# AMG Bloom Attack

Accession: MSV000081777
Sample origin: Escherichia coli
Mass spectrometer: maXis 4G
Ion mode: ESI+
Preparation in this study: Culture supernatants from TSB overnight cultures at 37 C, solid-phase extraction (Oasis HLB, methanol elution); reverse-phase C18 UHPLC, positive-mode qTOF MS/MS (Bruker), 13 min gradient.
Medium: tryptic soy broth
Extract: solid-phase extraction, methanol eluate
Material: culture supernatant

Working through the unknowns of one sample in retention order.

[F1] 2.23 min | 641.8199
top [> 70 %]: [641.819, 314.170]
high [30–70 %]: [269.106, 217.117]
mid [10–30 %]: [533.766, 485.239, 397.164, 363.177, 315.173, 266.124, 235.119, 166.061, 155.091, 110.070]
Low-mass fragments fit 155.091 C6H11N4O+, 110.070 C5H8N3+.

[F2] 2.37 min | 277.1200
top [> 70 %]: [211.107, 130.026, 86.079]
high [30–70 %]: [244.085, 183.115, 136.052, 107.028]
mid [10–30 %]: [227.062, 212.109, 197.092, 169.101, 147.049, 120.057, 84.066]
Low-mass fragments fit 169.101 C13H13+.

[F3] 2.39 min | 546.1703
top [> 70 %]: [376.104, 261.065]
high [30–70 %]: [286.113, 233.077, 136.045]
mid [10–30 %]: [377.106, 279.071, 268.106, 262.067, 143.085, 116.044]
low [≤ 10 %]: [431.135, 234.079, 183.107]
Low-mass fragments fit 143.085 C11H11+.

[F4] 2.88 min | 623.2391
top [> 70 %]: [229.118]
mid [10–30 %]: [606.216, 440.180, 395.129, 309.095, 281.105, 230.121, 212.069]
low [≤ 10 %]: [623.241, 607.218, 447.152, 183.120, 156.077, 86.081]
Ranked ion formulas (unconfirmed): C33H39N2O8S+ (score 0.10, explains 89%).

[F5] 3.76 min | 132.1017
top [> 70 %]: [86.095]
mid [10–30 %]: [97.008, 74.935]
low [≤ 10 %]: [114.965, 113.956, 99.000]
The ion is C6H14NO2+.

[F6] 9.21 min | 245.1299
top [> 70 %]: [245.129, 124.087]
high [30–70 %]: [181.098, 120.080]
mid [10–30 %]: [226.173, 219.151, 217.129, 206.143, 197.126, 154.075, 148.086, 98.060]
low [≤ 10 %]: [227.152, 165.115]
Losses from the precursor: CH4S to 197.126. Low-mass fragments fit 98.060 C5H8NO+.
